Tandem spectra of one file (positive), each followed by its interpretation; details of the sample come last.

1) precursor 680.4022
- +++, > 20 %: 149.0962 [C10H13O+] / 189.1274 [C13H17O+] / 147.1169 [C11H15+] / 107.0856 [C8H11+] / 465.3003 / 387.2174 [C23H31O5+] / 483.3105 [C30H43O5+] / 145.1013 [C11H13+] / 447.2914 / 175.1119 [C12H15O+] / 135.0805 [C9H11O+] / 95.0856 [C7H11+] / 171.1167 [C13H15+] / 187.1118 [C13H15O+] / 163.1119 [C11H15O+] / 159.1171 [C12H15+] / 123.0805 [C8H11O+] / 405.2270 [C23H33O6+] / 105.0700 [C8H9+] / 281.1892 [C20H25O+] / 109.1011 [C8H13+] / 241.1593 [C17H21O+] / 121.1011 [C9H13+] / 161.1328 [C12H17+] / 93.0698 [C7H9+] / 133.1009 [C10H13+] / 405.2793 / 323.2008 [C22H27O2+] / 173.1328 [C13H17+] / 119.0854 [C9H11+]
- ++, 5–20 %: 157.1011 [C12H13+] / 327.1961 [C21H27O3+] / 213.1644 [C16H21+] / 85.0649 [C5H9O+] / 183.1162 [C14H15+] / 381.2447
Interpretation: C36H58NO11+; most likely C36H54O11 as [M+NH4]+. No structure assigned. Class: Steroids and steroid derivatives. Confidence 0.79. tR 200 s.

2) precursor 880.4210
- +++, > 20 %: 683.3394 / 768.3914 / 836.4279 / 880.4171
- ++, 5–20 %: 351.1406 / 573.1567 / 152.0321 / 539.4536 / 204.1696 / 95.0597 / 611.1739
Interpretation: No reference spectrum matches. No formula scored well. Neutral losses: CO2 to 836.4279. Low-mass fragments fit 95.0597 C5H7N2+. tR 195 s.

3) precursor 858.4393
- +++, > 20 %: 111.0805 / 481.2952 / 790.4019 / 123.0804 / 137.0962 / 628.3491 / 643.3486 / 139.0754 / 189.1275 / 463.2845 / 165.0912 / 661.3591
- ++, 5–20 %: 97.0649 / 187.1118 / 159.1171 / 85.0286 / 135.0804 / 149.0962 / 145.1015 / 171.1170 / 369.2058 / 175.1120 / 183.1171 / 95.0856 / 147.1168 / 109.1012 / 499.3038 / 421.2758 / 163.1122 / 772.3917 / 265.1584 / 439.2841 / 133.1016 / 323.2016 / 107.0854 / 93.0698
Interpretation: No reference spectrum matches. No formula scored well. Low-mass fragments fit 171.1170 C13H15+, 163.1122 C11H15O+, 159.1171 C12H15+, 149.0962 C10H13O+, 147.1168 C11H15+, 145.1015 C11H13+, 137.0962 C9H13O+, 135.0804 C9H11O+, 133.1016 C10H13+, 123.0804 C8H11O+, 111.0805 C7H11O+, 109.1012 C8H13+, 107.0854 C8H11+, 97.0649 C6H9O+, 95.0856 C7H11+, 93.0698 C7H9+, 85.0286 C4H5O2+. tR 194 s.

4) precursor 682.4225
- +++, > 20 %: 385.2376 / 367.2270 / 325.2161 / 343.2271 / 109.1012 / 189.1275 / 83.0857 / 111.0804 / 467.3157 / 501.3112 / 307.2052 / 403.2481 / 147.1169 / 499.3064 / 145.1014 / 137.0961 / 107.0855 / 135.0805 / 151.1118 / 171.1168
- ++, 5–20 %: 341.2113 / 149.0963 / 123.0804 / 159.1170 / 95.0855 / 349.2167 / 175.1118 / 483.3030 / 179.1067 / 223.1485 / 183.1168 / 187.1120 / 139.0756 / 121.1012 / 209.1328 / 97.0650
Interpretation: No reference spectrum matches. Ranked ion formulas (unconfirmed): C40H61NO6P+, score 0.08. Low-mass fragments fit 171.1168 C13H15+, 159.1170 C12H15+, 151.1118 C10H15O+, 149.0963 C10H13O+, 147.1169 C11H15+, 145.1014 C11H13+, 137.0961 C9H13O+, 135.0805 C9H11O+, 123.0804 C8H11O+, 121.1012 C9H13+, 111.0804 C7H11O+, 109.1012 C8H13+, 107.0855 C8H11+, 97.0650 C6H9O+, 95.0855 C7H11+, 83.0857 C6H11+. tR 202 s.

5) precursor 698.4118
- +++, > 20 %: 483.3109 / 465.3002 / 147.1169 [C11H15+] / 189.1275 [C13H17O+] / 501.3213 [C30H45O6+] / 405.2785 / 141.0911 [C8H13O2+] / 447.2907 / 423.2895
- ++, 5–20 %: 145.1012 [C11H13+] / 397.2371 / 135.0804 [C9H11O+] / 171.1172 [C13H15+] / 175.1119 [C12H15O+] / 323.2007 [C22H27O2+] / 149.0962 [C10H13O+] / 105.0699 [C8H9+] / 107.0856 [C8H11+] / 187.1115 [C13H15O+] / 263.1794 [C20H23+] / 159.1170 [C12H15+] / 95.0856 [C7H11+] / 305.1899 [C22H25O+] / 221.1332 [C17H17+] / 119.0855 [C9H11+] / 161.1326 [C12H17+] / 281.1895 [C20H25O+] / 109.1014 [C8H13+] / 93.0700 [C7H9+] / 213.1274 [C15H17O+] / 223.1483 [C17H19+] / 121.1014 [C9H13+] / 157.1017 [C12H13+] / 173.0965 [C12H13O+] / 133.1014 [C10H13+] / 113.0962 [C7H13O+]
Interpretation: The ion is C36H60NO12+. Confidence 0.99. tR 199 s.

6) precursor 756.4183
- +++, > 20 %: 499.3056 [C30H43O6+] / 111.0805 [C7H11O+] / 481.2953
- ++, 5–20 %: 387.2166 [C23H31O5+] / 369.2065 [C23H29O4+] / 165.0912 [C10H13O2+] / 139.0755 [C8H11O2+] / 341.2113 [C22H29O3+] / 123.0804 [C8H11O+] / 189.1275 [C13H17O+]
- +, ≤ 5 %: 323.2010 [C22H27O2+] / 315.1957 [C20H27O3+] / 283.1690 [C19H23O2+] / 183.1170 [C14H15+] / 297.1852 / 405.2282 / 97.0648 / 187.1116 / 455.3497 / 95.0856 / 135.0804 / 159.1167 / 107.0859 / 351.1957 / 171.1168 / 343.1913 / 265.1591 / 147.1166 / 281.1898 / 223.1486 / 437.3439 / 145.1012 / 149.0964 / 463.2826 / 661.3613 / 109.1012
Interpretation: C38H62NO14+; most likely C38H58O14 as [M+NH4]+. No structure assigned. Class: Steroids and steroid derivatives. Confidence 0.72. tR 194 s.
Possible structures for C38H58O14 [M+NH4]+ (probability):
  CC(=O)OC(C)(C)C=CC(=O)C(C)(O)C1C(O)CC2(C)C3C(O)C=C4C(CC(OC5OC(CO)C(O)C(O)C5O)C(O)C4(C)C)C3(C)C(=O)CC12C (in silico) (0.10)
  none of these (0.90)

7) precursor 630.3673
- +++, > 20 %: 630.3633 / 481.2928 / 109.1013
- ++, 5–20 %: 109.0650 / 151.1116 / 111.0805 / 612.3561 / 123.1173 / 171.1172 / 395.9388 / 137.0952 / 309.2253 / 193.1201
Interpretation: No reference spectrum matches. No formula scored well. Neutral losses: H2O to 612.3561. Low-mass fragments fit 171.1172 C13H15+, 123.1173 C9H15+, 111.0805 C7H11O+, 109.1013 C8H13+, 109.0650 C7H9O+. tR 197 s.

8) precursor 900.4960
- +++, > 20 %: 373.2743 [C24H37O3+] / 355.2634 [C24H35O2+] / 221.1540 [C14H21O2+] / 179.1433 [C12H19O+] / 85.0650 [C5H9O+] / 109.1013 [C8H13+]
- ++, 5–20 %: 127.0388 [C6H7O3+] / 419.3305 [C30H43O+] / 337.2528 [C24H33O+] / 189.1639 [C14H21+] / 437.3408 [C30H45O2+] / 161.1328 [C12H17+] / 105.0181 [C3H5O4+] / 173.1327 [C13H17+] / 175.1483 [C13H19+] / 121.1012 [C9H13+] / 135.1170 [C10H15+] / 137.0962 [C9H13O+] / 231.0499 [C9H11O7+] / 109.0284 [C6H5O2+] / 353.2840 [C25H37O+] / 149.0963 [C10H13O+] / 199.1478 [C15H19+] / 165.1280 [C11H17O+] / 159.1172 [C12H15+]
- +, ≤ 5 %: 213.1640 / 163.1119 / 185.1322 / 371.2949 / 95.0856 / 145.0499 / 327.2670 / 181.1225 / 217.1588 / 249.0608 / 85.0286
Interpretation: C45H74NO17+; most likely C45H70O17 as [M+NH4]+. No structure assigned. Confidence 0.86. tR 198 s.

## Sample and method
Organism or sample type: Cucumis melo and Bacillus subtilis
Mass spectrometer: Q Exactive
Preparation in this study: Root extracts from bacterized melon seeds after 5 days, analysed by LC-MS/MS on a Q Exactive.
Material: seed root
Time: 5 days
Strain: FZB42
Setting: root position: inicio
Data set: Bacterized roots 3
Accession: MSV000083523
